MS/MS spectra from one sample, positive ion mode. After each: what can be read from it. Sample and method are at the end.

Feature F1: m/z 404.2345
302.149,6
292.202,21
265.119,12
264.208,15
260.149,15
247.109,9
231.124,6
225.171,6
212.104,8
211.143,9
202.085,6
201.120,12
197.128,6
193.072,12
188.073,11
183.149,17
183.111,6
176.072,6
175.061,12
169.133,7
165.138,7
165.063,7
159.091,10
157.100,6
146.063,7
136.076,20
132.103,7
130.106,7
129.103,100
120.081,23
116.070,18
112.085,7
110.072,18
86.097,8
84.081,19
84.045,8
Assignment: Fragments with one fitting formula: 116.070 C5H10NO2+, 86.097 C5H12N+, 84.081 C5H10N+. Often a marker: 84.081 (lysine or pipecolate immonium); isomers are possible. No formula scored well. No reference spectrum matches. Elutes at 191 s.

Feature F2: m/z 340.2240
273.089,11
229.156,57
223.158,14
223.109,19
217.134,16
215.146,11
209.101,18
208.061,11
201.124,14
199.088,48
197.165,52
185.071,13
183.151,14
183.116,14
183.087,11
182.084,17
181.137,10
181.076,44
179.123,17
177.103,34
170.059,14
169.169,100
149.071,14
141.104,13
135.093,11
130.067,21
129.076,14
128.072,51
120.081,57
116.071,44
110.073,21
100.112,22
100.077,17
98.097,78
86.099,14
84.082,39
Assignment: Fragments with one fitting formula: 169.169 C10H21N2+, 116.071 C5H10NO2+, 100.112 C6H14N+, 100.077 C5H10NO+, 98.097 C6H12N+, 84.082 C5H10N+. Often a marker: 84.082 (lysine or pipecolate immonium); isomers are possible. Formula candidates: C17H30N3O4+ (score 0.29, explains 84%). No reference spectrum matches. Elutes at 207 s.

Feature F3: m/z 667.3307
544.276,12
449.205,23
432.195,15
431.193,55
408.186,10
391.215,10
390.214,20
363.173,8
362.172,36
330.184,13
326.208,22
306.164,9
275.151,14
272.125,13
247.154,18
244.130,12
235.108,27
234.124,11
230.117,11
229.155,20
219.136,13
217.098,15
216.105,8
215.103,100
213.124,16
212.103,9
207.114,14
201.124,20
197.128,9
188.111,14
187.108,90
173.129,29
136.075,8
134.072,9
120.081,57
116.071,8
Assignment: Fragments with one fitting formula: 116.071 C5H10NO2+. No formula scored well. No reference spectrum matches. Elutes at 211 s.

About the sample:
Source given for the study: environmental samples
Instrument: maXis
Preparation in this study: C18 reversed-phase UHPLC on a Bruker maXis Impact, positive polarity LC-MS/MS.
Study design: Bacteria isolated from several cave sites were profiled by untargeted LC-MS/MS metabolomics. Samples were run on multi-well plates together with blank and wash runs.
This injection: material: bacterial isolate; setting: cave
Study: Cave Bacteria Metabolic Profiling
Accession: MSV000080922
